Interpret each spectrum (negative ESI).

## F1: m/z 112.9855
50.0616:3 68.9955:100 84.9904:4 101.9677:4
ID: C2F3O2-; most likely C2HF3O2 as [M-H]-. No structure assigned. A better scan would help confirm this. (p = 0.91). Observed at 0.0 min. Collision energy 35.
Fragment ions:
68.9955: CF3- (CO2 lost)
Possible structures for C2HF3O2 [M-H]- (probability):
Trifluoroacetic acid, O=C(O)C(F)(F)F, p=43%
2,2-difluoro-2-hydroxyacetyl fluoride, O=C(F)C(O)(F)F, p=7%
not listed, p=50%

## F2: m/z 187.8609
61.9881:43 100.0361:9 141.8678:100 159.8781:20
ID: Reads as inorganic or metal-containing ion. (p = 0.80). Observed at 0.0 min. Collision energy 35.

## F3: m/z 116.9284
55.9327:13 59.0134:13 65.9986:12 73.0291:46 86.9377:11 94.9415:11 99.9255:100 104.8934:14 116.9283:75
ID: Unassigned. Observed at 0.0 min. Collision energy 35.

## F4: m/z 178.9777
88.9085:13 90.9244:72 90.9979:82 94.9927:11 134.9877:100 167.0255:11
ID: Reads as inorganic or metal-containing ion. A better scan would help confirm this. (p = 0.78). Observed at 0.0 min. Collision energy 35.

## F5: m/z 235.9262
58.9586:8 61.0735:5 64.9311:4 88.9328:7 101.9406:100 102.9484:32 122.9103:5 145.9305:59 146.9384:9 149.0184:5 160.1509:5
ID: Reads as inorganic or metal-containing ion. (p = 0.80). Observed at 0.0 min. Collision energy 35.

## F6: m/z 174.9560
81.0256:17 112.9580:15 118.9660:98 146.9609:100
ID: Reads as inorganic or metal-containing ion. (p = 0.65). Observed at 0.0 min. Collision energy 35.

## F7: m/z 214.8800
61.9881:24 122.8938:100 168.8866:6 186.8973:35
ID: Reads as inorganic or metal-containing ion. A better scan would help confirm this. (p = 0.78). Observed at 0.1 min. Collision energy 35.

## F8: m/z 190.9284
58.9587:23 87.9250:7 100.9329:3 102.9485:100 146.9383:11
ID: Reads as inorganic or metal-containing ion. (p = 0.80). Observed at 0.1 min. Collision energy 35.

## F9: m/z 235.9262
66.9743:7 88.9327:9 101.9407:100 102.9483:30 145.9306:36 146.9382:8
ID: Reads as inorganic or metal-containing ion. (p = 0.80). Observed at 0.1 min. Collision energy 35.

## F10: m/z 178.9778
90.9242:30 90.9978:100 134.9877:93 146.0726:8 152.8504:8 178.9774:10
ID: Reads as inorganic or metal-containing ion. A better scan would help confirm this. (p = 0.78). Observed at 0.1 min. Collision energy 35.

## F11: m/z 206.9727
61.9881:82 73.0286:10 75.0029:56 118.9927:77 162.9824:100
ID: Reads as inorganic or metal-containing ion. A better scan would help confirm this. (p = 0.78). Observed at 0.1 min. Collision energy 35.

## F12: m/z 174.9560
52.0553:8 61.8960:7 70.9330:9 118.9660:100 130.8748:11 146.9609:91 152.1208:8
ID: Reads as inorganic or metal-containing ion. (p = 0.65). Observed at 0.1 min. Collision energy 35.

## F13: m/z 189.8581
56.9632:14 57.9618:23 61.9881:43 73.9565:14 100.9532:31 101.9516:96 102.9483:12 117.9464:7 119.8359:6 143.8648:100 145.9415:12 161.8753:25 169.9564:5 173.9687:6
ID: Reads as inorganic or metal-containing ion. (p = 0.80). Observed at 0.1 min. Collision energy 35.

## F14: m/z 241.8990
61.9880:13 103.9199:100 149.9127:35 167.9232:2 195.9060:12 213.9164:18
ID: Reads as inorganic or metal-containing ion. (p = 0.80). Observed at 0.1 min. Collision energy 35.

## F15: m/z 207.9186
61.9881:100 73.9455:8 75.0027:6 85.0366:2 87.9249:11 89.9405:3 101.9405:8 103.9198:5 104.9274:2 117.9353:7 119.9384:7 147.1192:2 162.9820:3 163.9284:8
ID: Reads as inorganic or metal-containing ion. (p = 0.80). Observed at 0.2 min. Collision energy 35.

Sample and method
Species: Vibrio cholerae
MS platform: Thermo Fusion Orbitrap
Material: bacterial cells
Strain: N16961 background
Method: rp neg
Sample: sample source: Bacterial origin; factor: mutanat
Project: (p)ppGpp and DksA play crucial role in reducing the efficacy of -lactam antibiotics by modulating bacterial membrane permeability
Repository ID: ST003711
